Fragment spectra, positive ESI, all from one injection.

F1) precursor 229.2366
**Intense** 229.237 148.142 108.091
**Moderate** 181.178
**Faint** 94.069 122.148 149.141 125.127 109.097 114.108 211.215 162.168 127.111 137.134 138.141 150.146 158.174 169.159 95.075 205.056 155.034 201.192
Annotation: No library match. Formula: undetermined. It comes off at 2.8 min.

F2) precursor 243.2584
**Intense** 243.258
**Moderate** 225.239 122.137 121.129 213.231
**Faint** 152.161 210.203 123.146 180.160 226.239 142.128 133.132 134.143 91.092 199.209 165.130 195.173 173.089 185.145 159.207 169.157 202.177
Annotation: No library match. Formula: undetermined. It comes off at 2.9 min.

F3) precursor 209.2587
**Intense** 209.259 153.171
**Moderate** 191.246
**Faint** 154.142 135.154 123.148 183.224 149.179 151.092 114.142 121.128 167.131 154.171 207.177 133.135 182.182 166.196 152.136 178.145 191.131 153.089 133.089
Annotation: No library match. Formula: undetermined. Mass differences fit H2O to 191.246. It comes off at 2.9 min.

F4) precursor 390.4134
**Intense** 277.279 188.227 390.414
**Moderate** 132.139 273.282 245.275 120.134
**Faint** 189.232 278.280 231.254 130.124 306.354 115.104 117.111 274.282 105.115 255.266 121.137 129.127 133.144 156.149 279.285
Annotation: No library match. Formula: undetermined. Fragments with one fitting formula: 132.139 C7H18NO+, 130.124 C7H16NO+. It comes off at 2.9 min.

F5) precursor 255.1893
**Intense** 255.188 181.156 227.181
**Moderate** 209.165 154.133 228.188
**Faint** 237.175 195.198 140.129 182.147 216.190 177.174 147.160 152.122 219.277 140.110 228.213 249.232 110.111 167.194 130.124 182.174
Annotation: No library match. Formula: undetermined. Fragments with one fitting formula: 147.160 C6H19N4+. It comes off at 3.0 min.

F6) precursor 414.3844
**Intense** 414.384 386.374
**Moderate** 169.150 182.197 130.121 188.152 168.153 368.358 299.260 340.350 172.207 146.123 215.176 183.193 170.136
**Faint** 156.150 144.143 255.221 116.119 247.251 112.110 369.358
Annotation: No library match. Formula: undetermined. Fragments with one fitting formula: 172.207 C11H26N+, 116.119 C5H14N3+, 112.110 C7H14N+. It comes off at 3.0 min.

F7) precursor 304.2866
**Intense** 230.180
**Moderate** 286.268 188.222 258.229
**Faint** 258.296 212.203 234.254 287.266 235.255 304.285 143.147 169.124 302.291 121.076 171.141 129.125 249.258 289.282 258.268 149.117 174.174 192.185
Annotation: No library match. Formula: undetermined. It comes off at 3.1 min.

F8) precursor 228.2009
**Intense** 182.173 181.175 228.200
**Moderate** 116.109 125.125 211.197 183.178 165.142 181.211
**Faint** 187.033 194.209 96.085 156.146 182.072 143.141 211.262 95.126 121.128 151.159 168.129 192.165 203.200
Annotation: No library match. Formula: undetermined. It comes off at 3.2 min.

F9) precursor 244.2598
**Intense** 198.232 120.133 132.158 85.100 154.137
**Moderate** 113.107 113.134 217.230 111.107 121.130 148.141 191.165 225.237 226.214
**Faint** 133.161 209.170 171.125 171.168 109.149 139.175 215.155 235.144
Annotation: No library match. Formula: undetermined. It comes off at 3.2 min.

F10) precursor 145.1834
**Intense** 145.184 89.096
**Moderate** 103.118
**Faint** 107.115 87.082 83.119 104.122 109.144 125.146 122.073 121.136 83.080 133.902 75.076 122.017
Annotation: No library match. Formula: undetermined. It comes off at 3.3 min.

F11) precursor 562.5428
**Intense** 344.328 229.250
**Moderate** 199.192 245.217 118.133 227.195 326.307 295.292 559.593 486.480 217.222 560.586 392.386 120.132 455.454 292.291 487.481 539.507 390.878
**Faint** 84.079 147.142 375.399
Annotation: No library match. Formula: undetermined. Fragments with one fitting formula: 118.133 C5H16N3+, 84.079 C5H10N+. It comes off at 3.3 min.

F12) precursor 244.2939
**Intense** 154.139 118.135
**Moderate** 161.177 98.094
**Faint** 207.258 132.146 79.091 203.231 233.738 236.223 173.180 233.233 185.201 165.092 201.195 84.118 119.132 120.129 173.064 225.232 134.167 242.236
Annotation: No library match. Formula: undetermined. It comes off at 3.3 min.

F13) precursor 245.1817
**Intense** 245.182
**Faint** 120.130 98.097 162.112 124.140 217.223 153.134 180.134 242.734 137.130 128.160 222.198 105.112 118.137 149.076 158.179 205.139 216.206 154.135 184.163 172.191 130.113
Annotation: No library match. Formula: undetermined. Fragments with one fitting formula: 98.097 C6H12N+. It comes off at 3.3 min.

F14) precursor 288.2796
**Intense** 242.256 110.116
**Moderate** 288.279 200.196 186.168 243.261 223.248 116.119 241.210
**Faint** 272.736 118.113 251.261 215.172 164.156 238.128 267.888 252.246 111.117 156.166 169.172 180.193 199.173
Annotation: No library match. Formula: undetermined. It comes off at 3.4 min.

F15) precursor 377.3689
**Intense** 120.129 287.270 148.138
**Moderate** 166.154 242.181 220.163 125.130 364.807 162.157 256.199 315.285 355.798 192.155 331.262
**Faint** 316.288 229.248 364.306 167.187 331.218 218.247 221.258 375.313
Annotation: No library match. Formula: undetermined. It comes off at 3.4 min.

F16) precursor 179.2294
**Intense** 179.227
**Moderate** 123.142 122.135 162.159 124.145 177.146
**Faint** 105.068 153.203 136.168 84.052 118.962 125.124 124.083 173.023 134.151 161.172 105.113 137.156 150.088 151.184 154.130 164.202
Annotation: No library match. Formula: undetermined. It comes off at 3.4 min.

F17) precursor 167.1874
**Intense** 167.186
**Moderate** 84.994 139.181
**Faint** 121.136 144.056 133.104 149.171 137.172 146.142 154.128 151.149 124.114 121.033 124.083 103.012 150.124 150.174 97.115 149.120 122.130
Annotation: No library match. Formula: undetermined. Mass differences fit C2H7N to 122.130. It comes off at 3.4 min.

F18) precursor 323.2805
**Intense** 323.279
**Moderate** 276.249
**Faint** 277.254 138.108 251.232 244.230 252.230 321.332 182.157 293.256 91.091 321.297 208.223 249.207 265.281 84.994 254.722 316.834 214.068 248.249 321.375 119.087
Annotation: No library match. Formula: undetermined. Mass differences fit C2H5NO2 to 248.249. It comes off at 3.5 min.

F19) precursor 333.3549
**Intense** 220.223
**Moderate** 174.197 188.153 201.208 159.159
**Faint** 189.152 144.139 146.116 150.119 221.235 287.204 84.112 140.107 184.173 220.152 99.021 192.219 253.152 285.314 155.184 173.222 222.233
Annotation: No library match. Formula: undetermined. It comes off at 3.5 min.

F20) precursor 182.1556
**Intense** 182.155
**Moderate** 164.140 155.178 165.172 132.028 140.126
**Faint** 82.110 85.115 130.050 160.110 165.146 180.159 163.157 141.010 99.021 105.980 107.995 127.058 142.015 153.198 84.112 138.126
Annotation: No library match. Formula: undetermined. It comes off at 3.5 min.

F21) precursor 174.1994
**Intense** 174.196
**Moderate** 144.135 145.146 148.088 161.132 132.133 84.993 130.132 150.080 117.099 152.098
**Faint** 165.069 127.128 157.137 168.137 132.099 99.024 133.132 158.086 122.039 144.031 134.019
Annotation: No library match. Formula: undetermined. It comes off at 3.5 min.

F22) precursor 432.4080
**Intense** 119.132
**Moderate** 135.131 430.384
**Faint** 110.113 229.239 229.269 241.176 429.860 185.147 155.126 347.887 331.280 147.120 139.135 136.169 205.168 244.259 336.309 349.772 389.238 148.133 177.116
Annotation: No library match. Formula: undetermined. Fragments with one fitting formula: 148.133 C7H18NO2+. It comes off at 3.8 min.

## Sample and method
Source: Citrobacter freundii
Instrument: maXis 4G
Study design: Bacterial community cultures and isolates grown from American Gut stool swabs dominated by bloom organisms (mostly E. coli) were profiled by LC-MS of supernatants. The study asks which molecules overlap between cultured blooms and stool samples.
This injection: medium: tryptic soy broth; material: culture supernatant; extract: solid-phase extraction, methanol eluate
Project: AMG Bloom Attack
